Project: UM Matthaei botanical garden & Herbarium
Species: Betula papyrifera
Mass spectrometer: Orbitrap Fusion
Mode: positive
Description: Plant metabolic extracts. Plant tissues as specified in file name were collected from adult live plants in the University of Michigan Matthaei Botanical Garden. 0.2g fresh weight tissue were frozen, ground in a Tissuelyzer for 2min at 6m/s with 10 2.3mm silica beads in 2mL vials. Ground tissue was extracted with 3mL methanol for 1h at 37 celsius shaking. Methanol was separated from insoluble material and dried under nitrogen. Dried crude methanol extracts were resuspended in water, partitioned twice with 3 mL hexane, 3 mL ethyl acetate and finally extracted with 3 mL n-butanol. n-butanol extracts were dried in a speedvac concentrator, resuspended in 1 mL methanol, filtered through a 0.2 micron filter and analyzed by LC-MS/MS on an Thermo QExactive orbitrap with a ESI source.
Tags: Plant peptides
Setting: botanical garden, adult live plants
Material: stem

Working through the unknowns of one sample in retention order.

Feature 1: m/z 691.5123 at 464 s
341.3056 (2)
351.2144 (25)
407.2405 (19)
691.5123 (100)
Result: Likely formula C39H72O8 ([M+Na]+, ion C39H72NaO8+). Likely class: Fatty Acyls.
Peak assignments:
  691.5123 = C39H72NaO8+ precursor
  407.2405 = C21H36NaO6+
  351.2144 = C18H32NaO5+
  341.3056 = C21H41O3+

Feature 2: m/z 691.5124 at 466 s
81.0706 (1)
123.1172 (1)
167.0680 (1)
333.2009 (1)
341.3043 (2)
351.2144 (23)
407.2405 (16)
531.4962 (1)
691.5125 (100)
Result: Likely formula C39H72O8 ([M+Na]+, ion C39H72NaO8+). Likely class: Fatty Acyls.
Peak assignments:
  691.5125 = C39H72NaO8+ precursor
  407.2405 = C21H36NaO6+
  351.2144 = C18H32NaO5+
  341.3043 = C21H41O3+

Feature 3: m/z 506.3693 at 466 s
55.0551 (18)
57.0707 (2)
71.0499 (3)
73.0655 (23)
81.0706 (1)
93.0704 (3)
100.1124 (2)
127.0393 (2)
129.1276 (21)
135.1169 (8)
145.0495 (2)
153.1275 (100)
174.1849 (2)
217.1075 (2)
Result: Formula candidates: C26H52NO8+ (score 0.82, explains 100%). Assuming C26H52NO8+: main product ions: 153.1275 C10H17O+, 135.1169 C10H15+, 129.1276 C8H17O+, 73.0655 C4H9O+, 55.0551 C4H7+.

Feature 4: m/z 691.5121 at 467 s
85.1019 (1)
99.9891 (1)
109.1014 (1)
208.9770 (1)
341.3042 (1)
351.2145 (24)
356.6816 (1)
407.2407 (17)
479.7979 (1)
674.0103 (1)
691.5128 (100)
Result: Likely formula C39H72O8 ([M+Na]+, ion C39H72NaO8+). Likely class: Fatty Acyls.
Peak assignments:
  691.5128 = C39H72NaO8+ precursor
  407.2407 = C21H36NaO6+
  351.2145 = C18H32NaO5+
  341.3042 = C21H41O3+

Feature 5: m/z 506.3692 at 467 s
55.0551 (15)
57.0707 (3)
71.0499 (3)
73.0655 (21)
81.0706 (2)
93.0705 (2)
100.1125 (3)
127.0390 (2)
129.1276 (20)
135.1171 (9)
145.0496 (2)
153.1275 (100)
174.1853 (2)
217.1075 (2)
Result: Formula candidates: C26H52NO8+ (score 0.82, explains 100%). Assuming C26H52NO8+: peaks explained: 153.1275 C10H17O+, 135.1171 C10H15+, 129.1276 C8H17O+, 73.0655 C4H9O+, 55.0551 C4H7+.

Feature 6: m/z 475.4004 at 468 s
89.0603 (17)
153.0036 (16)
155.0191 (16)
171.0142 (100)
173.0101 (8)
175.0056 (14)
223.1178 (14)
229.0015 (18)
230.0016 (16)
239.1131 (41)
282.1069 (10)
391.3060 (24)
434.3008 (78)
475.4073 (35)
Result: Small ions: 89.0603 C4H9O2+.

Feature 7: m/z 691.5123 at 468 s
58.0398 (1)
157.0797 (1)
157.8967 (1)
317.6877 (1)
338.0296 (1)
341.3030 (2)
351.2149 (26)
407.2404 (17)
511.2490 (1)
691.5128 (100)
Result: Likely formula C39H72O8 ([M+Na]+, ion C39H72NaO8+). Likely class: Fatty Acyls.
Peak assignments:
  691.5128 = C39H72NaO8+ precursor
  407.2404 = C21H36NaO6+
  351.2149 = C18H32NaO5+

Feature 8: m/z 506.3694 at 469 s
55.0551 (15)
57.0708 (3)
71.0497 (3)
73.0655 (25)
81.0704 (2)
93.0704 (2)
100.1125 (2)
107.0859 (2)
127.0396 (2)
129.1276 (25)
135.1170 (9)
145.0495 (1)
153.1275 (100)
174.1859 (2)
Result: Formula candidates: C26H52NO8+ (score 0.77, explains 100%). Assuming C26H52NO8+: main product ions: 153.1275 C10H17O+, 135.1170 C10H15+, 129.1276 C8H17O+, 73.0655 C4H9O+, 55.0551 C4H7+.

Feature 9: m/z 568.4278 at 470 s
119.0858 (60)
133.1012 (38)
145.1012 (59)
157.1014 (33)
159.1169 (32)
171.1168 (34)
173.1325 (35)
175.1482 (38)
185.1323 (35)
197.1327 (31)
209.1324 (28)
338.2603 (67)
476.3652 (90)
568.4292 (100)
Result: Small ions: 173.1325 C13H17+, 171.1168 C13H15+, 159.1169 C12H15+, 157.1014 C12H13+, 145.1012 C11H13+, 133.1012 C10H13+, 119.0858 C9H11+. Formula candidates: C36H59NO2P+ (score 0.14, explains 100%).

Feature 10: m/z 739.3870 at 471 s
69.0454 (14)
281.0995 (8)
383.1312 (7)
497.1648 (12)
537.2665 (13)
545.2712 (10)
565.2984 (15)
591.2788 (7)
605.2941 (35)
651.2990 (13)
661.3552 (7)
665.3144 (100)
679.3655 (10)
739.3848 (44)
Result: Small ions: 69.0454 C3H5N2+.

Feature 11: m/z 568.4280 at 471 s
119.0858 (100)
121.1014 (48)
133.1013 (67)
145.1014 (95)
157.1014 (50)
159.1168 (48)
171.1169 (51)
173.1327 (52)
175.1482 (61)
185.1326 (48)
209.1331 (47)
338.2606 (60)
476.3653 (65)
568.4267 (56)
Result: Small ions: 173.1327 C13H17+, 171.1169 C13H15+, 159.1168 C12H15+, 157.1014 C12H13+, 145.1014 C11H13+, 133.1013 C10H13+, 121.1014 C9H13+, 119.0858 C9H11+. Formula candidates: C36H59NO2P+ (score 0.14, explains 100%).

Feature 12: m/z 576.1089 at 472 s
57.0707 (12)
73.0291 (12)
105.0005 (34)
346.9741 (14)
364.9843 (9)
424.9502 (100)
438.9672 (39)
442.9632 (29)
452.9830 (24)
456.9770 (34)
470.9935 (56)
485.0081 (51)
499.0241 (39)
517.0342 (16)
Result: Neutral losses: C3H9N to 517.0342. Small ions: 73.0291 C3H5O2+, 57.0707 C4H9+.

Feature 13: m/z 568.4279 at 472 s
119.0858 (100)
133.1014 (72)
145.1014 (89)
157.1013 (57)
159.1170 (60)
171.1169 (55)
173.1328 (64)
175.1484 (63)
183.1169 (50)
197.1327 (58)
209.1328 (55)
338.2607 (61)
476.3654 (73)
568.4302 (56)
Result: Small ions: 173.1328 C13H17+, 171.1169 C13H15+, 159.1170 C12H15+, 157.1013 C12H13+, 145.1014 C11H13+, 133.1014 C10H13+, 119.0858 C9H11+. Formula candidates: C36H59NO2P+ (score 0.13, explains 100%).

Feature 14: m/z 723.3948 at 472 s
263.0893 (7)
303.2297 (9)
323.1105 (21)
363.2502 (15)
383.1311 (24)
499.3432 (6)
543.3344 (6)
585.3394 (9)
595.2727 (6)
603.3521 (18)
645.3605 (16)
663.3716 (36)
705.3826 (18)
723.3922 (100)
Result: Best ion formula, uncertain: C36H60NaO13+.
Peak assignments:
  723.3922 = C36H60NaO13+ precursor
  705.3826 = C36H58NaO12+
  663.3716 = C34H56NaO11+
  645.3605 = C34H54NaO10+
  595.2727 = C28H44NaO12+
  585.3394 = C32H50NaO8+
  499.3432 = C31H47O5+
  383.1311 = C16H24NaO9+
  363.2502 = C20H36NaO4+
  323.1105 = C14H20NaO7+
  303.2297 = C18H32NaO2+
  263.0893 = C12H16NaO5+

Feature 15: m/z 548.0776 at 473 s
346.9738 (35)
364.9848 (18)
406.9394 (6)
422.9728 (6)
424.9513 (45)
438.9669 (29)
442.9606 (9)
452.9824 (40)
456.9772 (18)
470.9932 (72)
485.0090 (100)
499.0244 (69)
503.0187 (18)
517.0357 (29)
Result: Neutral losses: CH5N to 517.0357, C2H7N to 503.0187.

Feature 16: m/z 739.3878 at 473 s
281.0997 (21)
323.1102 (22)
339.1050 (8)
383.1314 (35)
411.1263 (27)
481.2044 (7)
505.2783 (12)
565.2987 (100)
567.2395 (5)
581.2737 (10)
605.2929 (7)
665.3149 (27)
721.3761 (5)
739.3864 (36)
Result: Formula candidates: C42H59O9S+ (score 0.64, explains 100%); C36H60NaO14+ (score 0.15, explains 95%). The first would be C42H58O9S as [M+H]+. Assuming C42H59O9S+: assigned ions: 721.3761 C42H57O8S+, 665.3149 C38H49O8S+, 605.2929 C36H45O6S+, 581.2737 C33H41O9+, 567.2395 C32H39O7S+, 565.2987 C34H45O5S+, 481.2044 C28H33O5S+, 411.1263 C23H23O5S+, 383.1314 C22H23O4S+, 339.1050 C20H19O3S+, 323.1102 C20H19O2S+, 281.0997 C18H17OS+.

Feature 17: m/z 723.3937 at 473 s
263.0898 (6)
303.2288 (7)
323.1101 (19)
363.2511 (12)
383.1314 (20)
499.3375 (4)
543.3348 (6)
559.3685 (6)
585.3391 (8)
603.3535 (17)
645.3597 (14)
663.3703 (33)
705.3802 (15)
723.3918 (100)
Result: Best ion formula, uncertain: C36H60NaO13+.
Peak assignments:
  723.3918 = C36H60NaO13+ precursor
  705.3802 = C36H58NaO12+
  663.3703 = C34H56NaO11+
  645.3597 = C34H54NaO10+
  585.3391 = C32H50NaO8+
  559.3685 = C26H55O12+
  499.3375 = C29H48NaO5+
  383.1314 = C16H24NaO9+
  363.2511 = C20H36NaO4+
  323.1101 = C14H20NaO7+
  303.2288 = C18H32NaO2+
  263.0898 = C12H16NaO5+

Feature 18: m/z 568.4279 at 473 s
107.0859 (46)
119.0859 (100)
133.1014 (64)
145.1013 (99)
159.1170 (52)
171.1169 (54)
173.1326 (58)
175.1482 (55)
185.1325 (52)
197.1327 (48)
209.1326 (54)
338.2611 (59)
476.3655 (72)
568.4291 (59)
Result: Small ions: 173.1326 C13H17+, 171.1169 C13H15+, 159.1170 C12H15+, 145.1013 C11H13+, 133.1014 C10H13+, 119.0859 C9H11+, 107.0859 C8H11+. Formula candidates: C36H59NO2P+ (score 0.14, explains 100%).

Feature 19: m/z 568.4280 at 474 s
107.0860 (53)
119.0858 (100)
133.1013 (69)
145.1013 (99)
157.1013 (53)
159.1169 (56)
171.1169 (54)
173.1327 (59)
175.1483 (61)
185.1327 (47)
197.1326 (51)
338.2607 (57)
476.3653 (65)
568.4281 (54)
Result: Small ions: 173.1327 C13H17+, 171.1169 C13H15+, 159.1169 C12H15+, 157.1013 C12H13+, 145.1013 C11H13+, 133.1013 C10H13+, 119.0858 C9H11+, 107.0860 C8H11+. Formula candidates: C36H59NO2P+ (score 0.13, explains 100%).

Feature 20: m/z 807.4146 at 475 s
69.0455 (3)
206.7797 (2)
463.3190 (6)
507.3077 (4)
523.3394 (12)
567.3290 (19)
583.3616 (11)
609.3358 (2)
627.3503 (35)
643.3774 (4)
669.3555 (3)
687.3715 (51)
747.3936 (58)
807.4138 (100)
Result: Neutral losses: C2H4O2 to 747.3936, C6H12O6 to 627.3503. Small ions: 69.0455 C3H5N2+.

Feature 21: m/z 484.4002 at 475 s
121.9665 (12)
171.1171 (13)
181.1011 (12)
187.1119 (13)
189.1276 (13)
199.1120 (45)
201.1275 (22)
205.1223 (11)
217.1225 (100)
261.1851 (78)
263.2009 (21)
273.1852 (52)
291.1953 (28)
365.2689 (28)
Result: Small ions: 171.1171 C13H15+. Formula candidates: C28H54NO5+ (score 0.29, explains 71%).

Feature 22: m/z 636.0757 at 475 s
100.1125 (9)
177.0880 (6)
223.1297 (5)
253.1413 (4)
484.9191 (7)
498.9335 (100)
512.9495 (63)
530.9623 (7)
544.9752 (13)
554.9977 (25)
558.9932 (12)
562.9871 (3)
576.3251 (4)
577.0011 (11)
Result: Neutral losses: C3H9N to 577.0011. Small ions: 100.1125 C6H14N+.

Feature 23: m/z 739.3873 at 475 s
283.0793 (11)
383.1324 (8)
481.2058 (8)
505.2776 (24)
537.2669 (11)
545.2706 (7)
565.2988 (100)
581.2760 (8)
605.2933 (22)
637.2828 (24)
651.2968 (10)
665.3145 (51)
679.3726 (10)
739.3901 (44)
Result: Formula candidates: C36H60NaO14+ (score 0.27, explains 93%).

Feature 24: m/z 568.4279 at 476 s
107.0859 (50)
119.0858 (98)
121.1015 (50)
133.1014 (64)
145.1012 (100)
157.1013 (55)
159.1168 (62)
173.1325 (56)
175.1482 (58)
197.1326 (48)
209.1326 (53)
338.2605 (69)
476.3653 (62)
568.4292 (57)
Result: Small ions: 173.1325 C13H17+, 159.1168 C12H15+, 157.1013 C12H13+, 145.1012 C11H13+, 133.1014 C10H13+, 121.1015 C9H13+, 119.0858 C9H11+, 107.0859 C8H11+. Formula candidates: C36H59NO2P+ (score 0.14, explains 100%).

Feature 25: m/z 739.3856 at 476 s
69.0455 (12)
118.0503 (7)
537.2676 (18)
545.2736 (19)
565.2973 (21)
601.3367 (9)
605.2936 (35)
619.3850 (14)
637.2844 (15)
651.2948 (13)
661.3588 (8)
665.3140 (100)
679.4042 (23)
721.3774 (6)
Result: Small ions: 118.0503 C4H8NO3+, 69.0455 C3H5N2+. Formula candidates: C46H51N4O5+ (score 0.14, explains 89%).

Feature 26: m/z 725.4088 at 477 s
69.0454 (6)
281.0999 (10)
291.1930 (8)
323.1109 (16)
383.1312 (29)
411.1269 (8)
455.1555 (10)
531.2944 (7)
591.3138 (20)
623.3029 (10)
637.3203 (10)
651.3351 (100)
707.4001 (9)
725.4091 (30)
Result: Best ion formula, uncertain: C38H61O13+. This ion alone may not settle the call.
Peak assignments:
  725.4091 = C38H61O13+ precursor
  707.4001 = C38H59O12+
  651.3351 = C34H51O12+
  637.3203 = C33H49O12+
  531.2944 = C30H43O8+
  455.1555 = C21H27O11+
  411.1269 = C19H23O10+

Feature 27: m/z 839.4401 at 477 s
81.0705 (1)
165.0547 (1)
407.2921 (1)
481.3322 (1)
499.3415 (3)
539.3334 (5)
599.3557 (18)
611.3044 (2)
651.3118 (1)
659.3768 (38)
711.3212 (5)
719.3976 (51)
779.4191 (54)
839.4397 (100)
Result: Best ion formula, uncertain: C41H68NaO16+. Likely class: Steroids and steroid derivatives.
Peak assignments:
  839.4397 = C41H68NaO16+ precursor
  779.4191 = C39H64NaO14+
  711.3212 = C33H52NaO15+
  659.3768 = C35H56NaO10+
  599.3557 = C33H52NaO8+
  539.3334 = C31H48NaO6+

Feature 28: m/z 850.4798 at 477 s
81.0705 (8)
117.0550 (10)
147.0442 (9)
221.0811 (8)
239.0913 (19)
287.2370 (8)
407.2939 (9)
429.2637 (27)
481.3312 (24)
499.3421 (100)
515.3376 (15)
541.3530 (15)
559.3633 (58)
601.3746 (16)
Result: Small ions: 117.0550 C5H9O3+, 81.0705 C6H9+.

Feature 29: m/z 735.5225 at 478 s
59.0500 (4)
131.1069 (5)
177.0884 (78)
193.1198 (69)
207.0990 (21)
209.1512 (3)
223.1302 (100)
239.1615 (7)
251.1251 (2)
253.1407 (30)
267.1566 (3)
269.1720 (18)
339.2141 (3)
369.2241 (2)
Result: Small ions: 131.1069 C7H15O2+. Formula candidates: C37H76NaO12+ (score 0.27, explains 98%).
